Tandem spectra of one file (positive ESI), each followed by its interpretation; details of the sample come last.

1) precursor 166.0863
[91.0541,6] [C7H7+ (C2H5NO2 lost)]
[93.0694,5] [C7H9+ (C2H3NO2 lost)]
[102.0465,5]
[103.0542,99] [C8H7+ (CH5NO2 lost)]
[104.0576,10]
[118.0646,3]
[119.0723,4]
[120.0809,100] [C8H10N+ (CH2O2 lost)]
[121.0843,10]
Interpretation: Tentatively Phenylalanine, NC(Cc1ccccc1)C(=O)O (C9H11NO2, [M+H]+). Estimated probability 0.67. tR 34 s.
Possible structures for C9H11NO2 [M+H]+ (probability): Phenylalanine, NC(Cc1ccccc1)C(=O)O 67% | other 33%

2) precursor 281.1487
[110.0745,19]
[119.0489,24] [C8H7O+]
[123.0795,67] [C8H11O+]
[136.0757,100] [C8H10NO+]
[137.0813,25]
[144.0475,17]
[159.0876,17]
[183.1146,19]
[191.1195,18]
[263.1389,17] [C14H19N2O3+ (H2O lost)]
Interpretation: Tentative composition C14H21N2O4+. Estimated probability 0.55. tR 44 s.
Possible structures for C14H20N2O4 [M+H]+ (probability): Tyrosyl-Valine, CC(C)C(NC(=O)C(N)Cc1ccc(O)cc1)C(=O)O 6% | CC(C)(C)OC(=O)NC(Cc1ccc(O)cc1)C(N)=O 4% | CCCC(N)C(=O)NC(Cc1ccc(O)cc1)C(=O)O 3% | other 87%

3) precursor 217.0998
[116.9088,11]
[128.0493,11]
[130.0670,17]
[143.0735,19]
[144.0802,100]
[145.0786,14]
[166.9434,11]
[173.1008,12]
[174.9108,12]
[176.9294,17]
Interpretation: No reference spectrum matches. Formula: undetermined. tR 126 s.

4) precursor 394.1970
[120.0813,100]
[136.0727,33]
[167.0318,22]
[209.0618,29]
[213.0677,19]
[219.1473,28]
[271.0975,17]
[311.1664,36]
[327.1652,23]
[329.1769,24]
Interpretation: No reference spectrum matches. Formula: undetermined. Small ions: 120.0813 C8H10N+. Possible markers: 120.0813 (phenylalanine immonium). tR 110 s.

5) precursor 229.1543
[100.0759,15] [C5H10NO+]
[116.0697,21] [C5H10NO2+]
[135.9561,14]
[138.0910,45] [C8H12NO+ (C3H9NO2 lost)]
[148.1096,12]
[166.1216,30] [C10H16NO+ (CH5NO2 lost)]
[184.0920,13]
[184.1320,100] [C10H18NO2+ (CH3NO lost)]
[185.1406,12]
[200.0649,11]
Interpretation: Ion C11H21N2O3+, likely [M+H]+ of C11H20N2O3; structure open. Likely class: Carboxylic acids and derivatives. Estimated probability 0.76. tR 63 s.
Possible structures for C11H20N2O3 [M+H]+ (probability): 2-[(4R)-4-(2-hydroxypropyl)-2-oxopyrrolidin-1-yl]butanamide, CCC(C(N)=O)N1CC(CC(C)O)CC1=O 6% | CCC(C(N)=O)N1CC(CCCO)CC1=O (in silico) 4% | other 90%

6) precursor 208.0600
[77.9380,5]
[116.0489,22] [C8H6N+ (C2H4O4 lost)]
[134.0586,12] [C8H8NO+ (C2H2O3 lost)]
[135.0617,10]
[144.0427,49]
[146.0714,5]
[148.0365,9]
[151.8622,5]
[162.0540,100] [C9H8NO2+ (CH2O2 lost)]
[163.0580,11]
Interpretation: Ion formula C10H10NO4+; adduct and structure open. This scan alone may not settle the call. Estimated probability 0.94. tR 131 s.

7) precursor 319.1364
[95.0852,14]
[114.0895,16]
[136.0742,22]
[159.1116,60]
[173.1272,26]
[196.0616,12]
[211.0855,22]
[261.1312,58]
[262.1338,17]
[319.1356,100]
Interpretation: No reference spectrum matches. Formula: undetermined. Small ions: 95.0852 C7H11+. tR 139 s.

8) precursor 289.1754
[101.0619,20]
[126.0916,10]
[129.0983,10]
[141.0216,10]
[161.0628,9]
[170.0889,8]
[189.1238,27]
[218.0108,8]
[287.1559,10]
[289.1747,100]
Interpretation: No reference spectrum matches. Formula: undetermined. Small ions: 126.0916 C7H12NO+. tR 52 s.

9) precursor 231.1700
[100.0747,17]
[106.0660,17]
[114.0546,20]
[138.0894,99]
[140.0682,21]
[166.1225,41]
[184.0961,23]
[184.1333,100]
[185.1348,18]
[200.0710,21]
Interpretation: Ion C11H23N2O3+, likely [M+H]+ of C11H22N2O3; structure open. Some main peaks are unassigned, so the spectrum may be mixed. tR 53 s.

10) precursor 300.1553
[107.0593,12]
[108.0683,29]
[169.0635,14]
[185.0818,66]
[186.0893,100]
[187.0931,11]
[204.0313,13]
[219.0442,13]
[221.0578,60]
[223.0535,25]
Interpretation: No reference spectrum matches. Formula: undetermined. Small ions: 107.0593 C6H7N2+. tR 49 s.

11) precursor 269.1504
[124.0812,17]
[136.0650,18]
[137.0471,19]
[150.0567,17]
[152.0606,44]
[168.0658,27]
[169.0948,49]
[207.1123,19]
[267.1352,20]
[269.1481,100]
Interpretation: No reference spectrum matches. Formula: undetermined. Small ions: 168.0658 C8H10NO3+. tR 37 s.

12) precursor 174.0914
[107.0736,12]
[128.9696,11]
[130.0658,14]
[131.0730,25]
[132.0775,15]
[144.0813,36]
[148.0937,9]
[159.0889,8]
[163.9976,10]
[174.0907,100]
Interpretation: Ion formula C11H12NO+; adduct and structure open. tR 42 s.

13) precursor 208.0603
[106.0682,12]
[107.0499,7]
[116.0500,18] [C8H6N+ (C2H4O4 lost)]
[122.0603,10] [C7H8NO+ (C3H2O3 lost)]
[126.0788,7]
[134.0602,22] [C8H8NO+ (C2H2O3 lost)]
[144.0440,48] [C9H6NO+ (CH2O2 + H2O lost)]
[148.0377,21]
[162.0547,100] [C9H8NO2+ (CH2O2 lost)]
[163.0580,26]
Interpretation: Ion formula C10H10NO4+; adduct and structure open. This scan alone may not settle the call. Estimated probability 0.94. tR 129 s.

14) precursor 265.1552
[123.0931,11]
[147.0926,9]
[161.0849,9]
[162.0928,8]
[165.1024,100] [C9H13N2O+]
[166.0890,14]
[166.1078,15]
[190.0877,9]
[263.1389,8]
[265.1542,65] [C14H21N2O3+ (precursor)]
Interpretation: Tentative composition C14H21N2O3+. This scan alone may not settle the call. Estimated probability 0.72. tR 52 s.

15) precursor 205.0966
[115.0525,32]
[117.0606,31]
[118.0654,100] [C8H8N+ (C3H5NO2 lost)]
[130.0669,32]
[132.0804,45] [C9H10N+ (C2H3NO2 lost)]
[142.0660,23]
[143.0716,91] [C10H9N+•]
[144.0797,52] [C10H10N+ (CH3NO2 lost)]
[146.0596,70] [C9H8NO+ (C2H5NO lost)]
[147.0600,22]
Interpretation: Tentatively Tryptophan, NC(Cc1c[nH]c2ccccc12)C(=O)O (C11H12N2O2, [M+H]+). This scan alone may not settle the call. Estimated probability 0.52. tR 78 s.
Possible structures for C11H12N2O2 [M+H]+ (probability): Tryptophan, NC(Cc1c[nH]c2ccccc12)C(=O)O 52% | other 48%

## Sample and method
Source: Homo sapiens
Mass spectrometer: maXis
Study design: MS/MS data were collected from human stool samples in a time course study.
Method: maXis instrument, MS/MS
Material: stool
Data set: Human Stool Study from Human Stool
Repository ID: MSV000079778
